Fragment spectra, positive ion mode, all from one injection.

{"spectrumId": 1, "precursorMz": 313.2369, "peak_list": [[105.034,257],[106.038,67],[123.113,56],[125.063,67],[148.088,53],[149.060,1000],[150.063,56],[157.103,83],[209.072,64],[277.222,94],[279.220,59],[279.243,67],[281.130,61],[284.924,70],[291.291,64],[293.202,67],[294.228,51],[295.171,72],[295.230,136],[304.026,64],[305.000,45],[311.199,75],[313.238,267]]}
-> Main product ions: 149.060 C9H9O2+, 105.034 C7H5O+. Best ion formula, uncertain: C18H33O4+. (p = 0.55). Eluted at 326 s.

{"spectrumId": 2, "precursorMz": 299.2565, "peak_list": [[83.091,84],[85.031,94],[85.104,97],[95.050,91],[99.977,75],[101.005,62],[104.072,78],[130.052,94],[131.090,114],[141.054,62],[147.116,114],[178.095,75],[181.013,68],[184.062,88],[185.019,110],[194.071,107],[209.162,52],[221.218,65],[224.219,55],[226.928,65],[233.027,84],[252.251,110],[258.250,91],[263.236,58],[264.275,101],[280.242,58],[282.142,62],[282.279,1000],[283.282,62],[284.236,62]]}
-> Best ion formula, uncertain: C18H35O3+. A better scan would help confirm this. Much of the strong signal is not assigned to this ion. Eluted at 327 s.

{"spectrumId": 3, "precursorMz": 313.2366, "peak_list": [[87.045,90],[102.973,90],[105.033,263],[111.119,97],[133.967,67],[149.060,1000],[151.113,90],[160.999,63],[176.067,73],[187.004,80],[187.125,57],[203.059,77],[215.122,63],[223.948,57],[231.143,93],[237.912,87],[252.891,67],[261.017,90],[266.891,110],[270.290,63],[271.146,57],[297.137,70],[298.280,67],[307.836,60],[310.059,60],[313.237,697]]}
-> Best ion formula, uncertain: C18H33O4+. A better scan would help confirm this. (p = 0.81). Eluted at 327 s.

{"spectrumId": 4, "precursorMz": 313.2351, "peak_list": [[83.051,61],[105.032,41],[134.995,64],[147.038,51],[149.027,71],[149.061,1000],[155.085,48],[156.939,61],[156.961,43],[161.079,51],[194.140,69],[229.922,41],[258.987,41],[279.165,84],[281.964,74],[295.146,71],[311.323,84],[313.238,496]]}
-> Best ion formula, uncertain: C18H33O4+. A better scan would help confirm this. (p = 0.81). Eluted at 328 s.

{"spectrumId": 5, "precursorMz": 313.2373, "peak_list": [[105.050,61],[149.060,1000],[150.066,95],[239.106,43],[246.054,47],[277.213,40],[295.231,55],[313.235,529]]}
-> Best ion formula, uncertain: C18H33O4+. A better scan would help confirm this. (p = 0.82). Eluted at 330 s.

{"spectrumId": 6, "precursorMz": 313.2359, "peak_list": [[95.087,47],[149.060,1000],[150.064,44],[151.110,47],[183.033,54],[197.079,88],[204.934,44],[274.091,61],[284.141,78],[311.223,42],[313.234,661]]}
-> Ranked ion formulas (unconfirmed): C18H33O4+, score 0.22. Eluted at 330 s.

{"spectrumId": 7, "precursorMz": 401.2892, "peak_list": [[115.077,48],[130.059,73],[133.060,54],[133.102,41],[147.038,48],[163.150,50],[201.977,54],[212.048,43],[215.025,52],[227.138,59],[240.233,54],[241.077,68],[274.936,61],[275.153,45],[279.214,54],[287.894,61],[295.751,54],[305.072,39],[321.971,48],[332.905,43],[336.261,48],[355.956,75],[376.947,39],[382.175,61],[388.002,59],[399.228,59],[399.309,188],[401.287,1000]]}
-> By mass alone: 133.102 C10H13+, 115.077 C6H11O2+. Eluted at 334 s.

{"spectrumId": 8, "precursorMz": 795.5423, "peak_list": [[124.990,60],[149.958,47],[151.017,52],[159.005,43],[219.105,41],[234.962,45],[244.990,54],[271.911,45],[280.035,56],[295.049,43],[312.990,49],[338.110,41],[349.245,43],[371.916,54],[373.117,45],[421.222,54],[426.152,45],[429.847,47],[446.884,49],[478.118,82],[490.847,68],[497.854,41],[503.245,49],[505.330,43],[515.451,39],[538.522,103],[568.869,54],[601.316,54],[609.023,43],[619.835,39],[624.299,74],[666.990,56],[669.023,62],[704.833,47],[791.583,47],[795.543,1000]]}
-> Best ion formula, uncertain: C39H80NaO14+. Another ion of the same compound would help confirm this. Eluted at 339 s.

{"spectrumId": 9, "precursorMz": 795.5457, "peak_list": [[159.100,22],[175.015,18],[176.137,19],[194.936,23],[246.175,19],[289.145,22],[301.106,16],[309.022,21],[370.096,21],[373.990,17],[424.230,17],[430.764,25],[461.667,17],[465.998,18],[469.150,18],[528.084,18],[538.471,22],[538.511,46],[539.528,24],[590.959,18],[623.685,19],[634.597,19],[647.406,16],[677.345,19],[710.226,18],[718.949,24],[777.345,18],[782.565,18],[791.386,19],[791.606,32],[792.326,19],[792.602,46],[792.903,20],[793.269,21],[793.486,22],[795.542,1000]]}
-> Best ion formula, uncertain: C39H80NaO14+. Another ion of the same compound would help confirm this. Eluted at 339 s.

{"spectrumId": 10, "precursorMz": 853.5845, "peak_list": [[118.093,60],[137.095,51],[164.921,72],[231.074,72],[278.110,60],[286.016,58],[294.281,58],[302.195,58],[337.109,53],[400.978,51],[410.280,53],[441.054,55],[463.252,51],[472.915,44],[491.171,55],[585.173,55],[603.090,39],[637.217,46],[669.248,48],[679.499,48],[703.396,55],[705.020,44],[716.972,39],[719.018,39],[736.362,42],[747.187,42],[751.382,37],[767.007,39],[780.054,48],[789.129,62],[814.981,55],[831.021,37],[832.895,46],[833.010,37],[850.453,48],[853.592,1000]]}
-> Best ion formula, uncertain: C42H86NaO15+. Another ion of the same compound would help confirm this. Eluted at 354 s.

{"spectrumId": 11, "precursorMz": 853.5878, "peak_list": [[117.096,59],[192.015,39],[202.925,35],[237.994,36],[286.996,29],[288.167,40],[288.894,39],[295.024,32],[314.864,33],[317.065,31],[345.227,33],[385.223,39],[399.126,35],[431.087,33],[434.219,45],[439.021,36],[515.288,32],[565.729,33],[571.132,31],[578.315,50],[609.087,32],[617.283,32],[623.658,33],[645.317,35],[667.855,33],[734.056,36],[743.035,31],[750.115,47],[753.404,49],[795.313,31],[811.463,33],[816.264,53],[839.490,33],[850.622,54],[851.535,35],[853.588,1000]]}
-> Ion formula C42H86NaO15+; adduct and structure open. Another ion of the same compound would help confirm this. Eluted at 355 s.

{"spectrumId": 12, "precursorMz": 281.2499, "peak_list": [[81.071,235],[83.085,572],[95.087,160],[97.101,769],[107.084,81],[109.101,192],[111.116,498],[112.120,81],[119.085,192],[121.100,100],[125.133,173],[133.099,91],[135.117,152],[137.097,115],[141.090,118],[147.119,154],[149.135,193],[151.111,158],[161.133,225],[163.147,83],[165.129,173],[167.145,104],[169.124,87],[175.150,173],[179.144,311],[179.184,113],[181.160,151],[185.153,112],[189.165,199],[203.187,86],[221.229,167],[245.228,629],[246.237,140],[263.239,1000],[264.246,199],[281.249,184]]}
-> Fragments: 263.239 C18H31O+, 245.228 C18H29+, 179.144 C12H19O+, 97.101 C7H13+, 83.085 C6H11+, 81.071 C6H9+. A weak lead: FA 18:2, C18H32O2, [M+H]+. (p = 0.54). Eluted at 357 s.

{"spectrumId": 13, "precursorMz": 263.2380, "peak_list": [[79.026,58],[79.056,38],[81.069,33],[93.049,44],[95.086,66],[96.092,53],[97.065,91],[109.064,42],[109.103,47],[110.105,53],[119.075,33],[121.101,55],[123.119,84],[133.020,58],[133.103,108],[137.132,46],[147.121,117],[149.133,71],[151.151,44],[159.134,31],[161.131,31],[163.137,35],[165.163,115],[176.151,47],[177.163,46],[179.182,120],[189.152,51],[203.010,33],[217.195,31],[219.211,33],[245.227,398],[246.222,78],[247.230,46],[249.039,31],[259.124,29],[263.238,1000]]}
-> Assigned ions: 245.227 C18H29+, 165.163 C12H21+. Ion formula C18H31O+; adduct and structure open. Eluted at 359 s.

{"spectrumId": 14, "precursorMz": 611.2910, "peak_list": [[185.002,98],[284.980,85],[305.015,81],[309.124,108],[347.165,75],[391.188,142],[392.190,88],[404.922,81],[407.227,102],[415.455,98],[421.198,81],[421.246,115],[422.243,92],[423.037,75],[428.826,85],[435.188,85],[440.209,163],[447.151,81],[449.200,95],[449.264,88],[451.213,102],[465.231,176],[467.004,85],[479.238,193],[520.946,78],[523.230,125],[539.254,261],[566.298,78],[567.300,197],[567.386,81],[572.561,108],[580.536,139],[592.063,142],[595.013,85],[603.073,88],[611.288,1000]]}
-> Best ion formula, uncertain: C35H39N4O6+. A better scan would help confirm this. Eluted at 362 s.

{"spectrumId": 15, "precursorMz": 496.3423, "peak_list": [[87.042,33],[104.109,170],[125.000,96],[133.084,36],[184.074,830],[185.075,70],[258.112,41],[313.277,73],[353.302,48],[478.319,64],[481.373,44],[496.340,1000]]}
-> Ion formula C24H51NO7P+; adduct and structure open. A better scan would help confirm this. (p = 0.96). Eluted at 368 s.

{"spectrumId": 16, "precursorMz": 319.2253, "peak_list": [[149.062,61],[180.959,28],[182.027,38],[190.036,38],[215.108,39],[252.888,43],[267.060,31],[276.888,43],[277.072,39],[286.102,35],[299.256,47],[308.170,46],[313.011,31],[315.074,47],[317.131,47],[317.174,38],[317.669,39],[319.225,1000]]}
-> Best ion formula, uncertain: C20H31O3+. A better scan would help confirm this. Eluted at 369 s.

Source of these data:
Sample origin: Homo sapiens
Instrument: impact
This injection: clinical group: healthy; method: C18 reverse phase, ESI positive, Maxis Impact HD; material: feces; time: day 6; extract: ethanol-water (9:1)
Study: Malawi Legume Study
Keywords: Stool, metabolomics
